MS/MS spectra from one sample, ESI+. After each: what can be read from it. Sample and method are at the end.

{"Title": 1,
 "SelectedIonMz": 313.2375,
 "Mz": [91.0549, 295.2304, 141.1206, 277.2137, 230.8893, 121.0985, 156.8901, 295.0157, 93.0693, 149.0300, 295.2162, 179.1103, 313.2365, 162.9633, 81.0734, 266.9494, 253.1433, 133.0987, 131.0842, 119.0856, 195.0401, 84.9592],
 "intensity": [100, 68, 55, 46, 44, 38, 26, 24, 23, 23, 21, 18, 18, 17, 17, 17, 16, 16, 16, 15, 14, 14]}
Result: Ion C18H33O4+, likely [M+H]+ of C18H32O4; structure open. Retention 1682 s.

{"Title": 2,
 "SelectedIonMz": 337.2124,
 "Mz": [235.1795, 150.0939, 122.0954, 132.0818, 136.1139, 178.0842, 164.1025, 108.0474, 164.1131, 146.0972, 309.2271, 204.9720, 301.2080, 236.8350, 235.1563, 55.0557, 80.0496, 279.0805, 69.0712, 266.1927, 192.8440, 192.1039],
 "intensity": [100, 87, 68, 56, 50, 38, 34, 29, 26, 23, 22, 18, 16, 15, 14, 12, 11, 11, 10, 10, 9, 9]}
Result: Ion formula probably C18H29N2O4+. Retention 1674 s.

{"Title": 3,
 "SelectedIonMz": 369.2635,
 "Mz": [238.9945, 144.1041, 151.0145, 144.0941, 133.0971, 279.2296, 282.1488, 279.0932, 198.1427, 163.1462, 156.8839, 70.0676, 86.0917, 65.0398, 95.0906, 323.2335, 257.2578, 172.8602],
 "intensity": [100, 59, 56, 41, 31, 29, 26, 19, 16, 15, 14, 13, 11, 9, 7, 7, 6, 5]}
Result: Fragments with one fitting formula: 133.0971 C5H13N2O2+, 65.0398 C5H5+. Retention 1683 s.

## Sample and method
Source given for the study: vinegar
Acquired on: Agilent 5977B,  TripleTOF5600
Run details: material: commercial vinegar
Dataset: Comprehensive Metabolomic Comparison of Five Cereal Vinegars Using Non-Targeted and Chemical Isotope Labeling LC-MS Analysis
Tags: GC-MS, LC-MS
Accession: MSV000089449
